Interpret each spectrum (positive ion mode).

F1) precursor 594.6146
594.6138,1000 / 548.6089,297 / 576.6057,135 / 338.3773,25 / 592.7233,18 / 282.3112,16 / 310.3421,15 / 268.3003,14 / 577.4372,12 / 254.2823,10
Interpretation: Losses from the precursor: H2O to 576.6057, CH2O2 to 548.6089. Elutes at 588 s.

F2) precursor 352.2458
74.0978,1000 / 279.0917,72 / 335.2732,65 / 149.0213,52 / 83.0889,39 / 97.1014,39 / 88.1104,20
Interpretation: Ion formula C20H34NO4+; adduct and structure open. A better scan would help confirm this. Elutes at 524 s.

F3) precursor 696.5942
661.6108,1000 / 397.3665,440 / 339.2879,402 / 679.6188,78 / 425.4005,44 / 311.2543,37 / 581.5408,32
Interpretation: Best ion formula, uncertain: C45H78NO4+. A better scan would help confirm this. Elutes at 557 s.

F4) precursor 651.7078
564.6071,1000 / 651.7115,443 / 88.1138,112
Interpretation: Likely inorganic or metal-containing ion. A better scan would help confirm this. Elutes at 555 s.

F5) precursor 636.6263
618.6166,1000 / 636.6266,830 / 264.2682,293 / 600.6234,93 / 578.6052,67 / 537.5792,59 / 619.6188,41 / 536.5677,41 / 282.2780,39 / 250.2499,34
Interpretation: Losses from the precursor: H2O to 618.6166. Ranked ion formulas (unconfirmed): C41H82NO3+ (score 0.93, explains 45%). If right, neutral C41H81NO3, [M+H]+. If C41H82NO3+: assigned ions: 618.6166 C41H80NO2+, 264.2682 C18H34N+. Elutes at 526 s.

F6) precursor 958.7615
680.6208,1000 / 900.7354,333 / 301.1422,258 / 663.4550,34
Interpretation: Best ion formula, uncertain: C56H105NNaO9+. Another ion of the same compound would help confirm this. Elutes at 556 s.
Assigned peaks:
  680.6208: C42H82NO5+
  900.7354: C54H101NaO8+•

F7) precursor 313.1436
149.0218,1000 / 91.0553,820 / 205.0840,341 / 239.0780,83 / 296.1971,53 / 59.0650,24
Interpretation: Best ion formula, uncertain: C19H21O4+. A better scan would help confirm this. Elutes at 527 s.

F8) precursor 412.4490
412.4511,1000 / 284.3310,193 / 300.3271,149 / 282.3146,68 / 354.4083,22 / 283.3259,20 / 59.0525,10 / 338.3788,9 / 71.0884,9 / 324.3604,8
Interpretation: C27H58NO+; most likely C27H58NO as [M]+. No structure assigned. Likely class: Organonitrogen compounds. Elutes at 554 s.
Assigned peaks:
  282.3146: C19H40N+
  284.3310: C19H42N+
  300.3271: C19H42NO+
  338.3788: C23H48N+ loss of C4H10O
  354.4083: C24H52N+ loss of C3H6O
  412.4511: C27H58NO+ precursor

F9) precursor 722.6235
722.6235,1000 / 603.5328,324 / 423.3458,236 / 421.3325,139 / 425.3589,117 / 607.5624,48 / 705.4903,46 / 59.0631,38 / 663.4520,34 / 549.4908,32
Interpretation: Ranked ion formulas (unconfirmed): C44H84NO6+ (score 0.17, explains 60%). Elutes at 547 s.

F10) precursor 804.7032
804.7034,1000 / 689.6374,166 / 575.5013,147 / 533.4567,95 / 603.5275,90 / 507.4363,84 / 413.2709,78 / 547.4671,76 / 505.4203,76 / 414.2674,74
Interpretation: Ion formula C50H94NO6+; adduct and structure open. A better scan would help confirm this. Elutes at 589 s.

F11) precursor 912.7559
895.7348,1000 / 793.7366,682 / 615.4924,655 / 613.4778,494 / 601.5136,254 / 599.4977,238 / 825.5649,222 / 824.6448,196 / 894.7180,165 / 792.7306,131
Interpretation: Best ion formula, uncertain: C57H100NO7+. What was isolated is the M+2 isotope of that ion. Elutes at 551 s.

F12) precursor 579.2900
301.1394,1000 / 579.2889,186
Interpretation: Best ion formula, uncertain: C32H44NaO8+. Elutes at 525 s.
Assigned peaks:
  301.1394: C16H22NaO4+
  579.2889: C32H44NaO8+ precursor

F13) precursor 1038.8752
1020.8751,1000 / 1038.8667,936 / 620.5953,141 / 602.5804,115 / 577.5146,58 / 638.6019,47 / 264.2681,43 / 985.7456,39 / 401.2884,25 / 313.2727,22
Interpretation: Best ion formula, uncertain: C62H118NO10+. What was isolated is the M+2 isotope of that ion. Elutes at 581 s.

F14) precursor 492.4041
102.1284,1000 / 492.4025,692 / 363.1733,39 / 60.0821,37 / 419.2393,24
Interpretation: Best ion formula, uncertain: C30H54NO4+. Elutes at 543 s.

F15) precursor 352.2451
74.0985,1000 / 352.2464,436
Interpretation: Best ion formula, uncertain: C20H34NO4+. A better scan would help confirm this. Elutes at 585 s.

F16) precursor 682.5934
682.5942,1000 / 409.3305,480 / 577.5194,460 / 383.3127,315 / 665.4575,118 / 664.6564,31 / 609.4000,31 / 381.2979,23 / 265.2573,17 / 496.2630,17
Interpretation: C41H80NO6+; most likely C41H76O6 as [M+NH4]+. No structure assigned. Likely class: Glycerolipids. A better scan would help confirm this. Elutes at 532 s.
Assigned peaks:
  381.2979: C23H41O4+
  409.3305: C25H45O4+
  577.5194: C37H69O4+
  682.5942: C41H80NO6+ precursor

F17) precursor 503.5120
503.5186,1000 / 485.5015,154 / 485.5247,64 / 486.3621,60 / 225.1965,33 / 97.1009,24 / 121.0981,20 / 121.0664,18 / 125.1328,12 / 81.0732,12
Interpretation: Losses from the precursor: H2O to 485.5015. Fragments with one fitting formula: 125.1328 C9H17+, 97.1009 C7H13+. Elutes at 575 s.

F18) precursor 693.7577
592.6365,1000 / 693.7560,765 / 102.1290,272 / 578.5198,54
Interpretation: Likely inorganic or metal-containing ion. Elutes at 578 s.

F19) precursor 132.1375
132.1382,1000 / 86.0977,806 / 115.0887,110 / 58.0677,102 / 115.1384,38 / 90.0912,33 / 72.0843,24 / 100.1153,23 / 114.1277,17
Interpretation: Best ion formula, uncertain: C7H18NO+. This spectrum alone may not be enough to confirm it. Elutes at 524 s.

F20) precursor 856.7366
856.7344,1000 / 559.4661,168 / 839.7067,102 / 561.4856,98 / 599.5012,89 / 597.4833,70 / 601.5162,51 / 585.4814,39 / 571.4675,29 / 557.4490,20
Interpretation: Ion formula C54H98NO6+; adduct and structure open. A better scan would help confirm this. Elutes at 594 s.

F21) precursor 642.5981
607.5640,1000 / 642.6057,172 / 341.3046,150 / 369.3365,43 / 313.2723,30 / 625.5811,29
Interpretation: Best ion formula, uncertain: C39H80NO5+. Elutes at 532 s.
Assigned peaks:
  341.3046: C21H41O3+
  369.3365: C23H45O3+
  607.5640: C39H75O4+ loss of H2O + NH3
  642.6057: C39H80NO5+ precursor

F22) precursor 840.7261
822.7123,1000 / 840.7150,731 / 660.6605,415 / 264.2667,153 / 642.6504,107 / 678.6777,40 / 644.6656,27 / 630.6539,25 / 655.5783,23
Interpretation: Best ion formula, uncertain: C50H98NO8+. Another ion of the same compound would help confirm this. Elutes at 530 s.

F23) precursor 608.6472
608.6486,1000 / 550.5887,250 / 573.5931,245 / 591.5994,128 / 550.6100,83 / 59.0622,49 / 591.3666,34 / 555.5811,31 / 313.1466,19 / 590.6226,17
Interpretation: Likely inorganic or metal-containing ion. Elutes at 545 s.

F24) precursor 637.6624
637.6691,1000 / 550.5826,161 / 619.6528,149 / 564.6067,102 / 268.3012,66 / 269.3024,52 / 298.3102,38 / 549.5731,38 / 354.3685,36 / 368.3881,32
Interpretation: Losses from the precursor: H2O to 619.6528. Elutes at 561 s.

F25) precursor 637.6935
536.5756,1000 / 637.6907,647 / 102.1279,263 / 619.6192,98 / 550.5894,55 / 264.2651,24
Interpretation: Likely inorganic or metal-containing ion. Elutes at 528 s.

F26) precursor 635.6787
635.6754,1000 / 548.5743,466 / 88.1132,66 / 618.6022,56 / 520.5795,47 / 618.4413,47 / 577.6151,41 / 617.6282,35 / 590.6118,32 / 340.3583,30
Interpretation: Ranked ion formulas (unconfirmed): C42H87N2O+ (score 0.20, explains 47%). Elutes at 562 s.

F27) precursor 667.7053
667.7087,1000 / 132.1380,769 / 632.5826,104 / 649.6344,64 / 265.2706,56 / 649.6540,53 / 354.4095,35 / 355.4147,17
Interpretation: Best ion formula, uncertain: C43H91N2O2+. A better scan would help confirm this. Elutes at 530 s.
Chance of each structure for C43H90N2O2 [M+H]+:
  0.29 avridine, CCCCCCCCCCCCCCCCCCN(CCCCCCCCCCCCCCCCCC)CCCN(CCO)CCO
  0.71 other
Assigned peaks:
  132.1380: C7H18NO+
  354.4095: C24H52N+
  667.7087: C43H91N2O2+ precursor

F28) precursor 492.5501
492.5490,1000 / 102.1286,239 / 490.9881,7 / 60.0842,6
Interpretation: Ion formula C34H70N+; adduct and structure open. A better scan would help confirm this. Elutes at 565 s.
Assigned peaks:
  102.1286: C6H16N+
  492.5490: C34H70N+ precursor

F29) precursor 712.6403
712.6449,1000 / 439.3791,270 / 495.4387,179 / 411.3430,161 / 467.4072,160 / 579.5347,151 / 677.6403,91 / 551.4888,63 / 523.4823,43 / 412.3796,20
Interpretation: Ion formula C43H86NO6+; adduct and structure open. Likely class: Glycerolipids. A better scan would help confirm this. Elutes at 570 s.
Assigned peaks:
  412.3796: C25H50NO3+
  439.3791: C27H51O4+
  467.4072: C29H55O4+
  495.4387: C31H59O4+
  579.5347: C37H71O4+
  712.6449: C43H86NO6+ precursor

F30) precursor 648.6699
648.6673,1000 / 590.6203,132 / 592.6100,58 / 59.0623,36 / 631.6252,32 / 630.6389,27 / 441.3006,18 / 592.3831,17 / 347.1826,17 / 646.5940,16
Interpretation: Likely inorganic or metal-containing ion. A better scan would help confirm this. Elutes at 563 s.

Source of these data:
Source: Mus musculus
Run details: treatment: high-fat diet plus streptozotocin; time: 16 weeks of age; strain: C57BL/6; material: dorsal root ganglia
Data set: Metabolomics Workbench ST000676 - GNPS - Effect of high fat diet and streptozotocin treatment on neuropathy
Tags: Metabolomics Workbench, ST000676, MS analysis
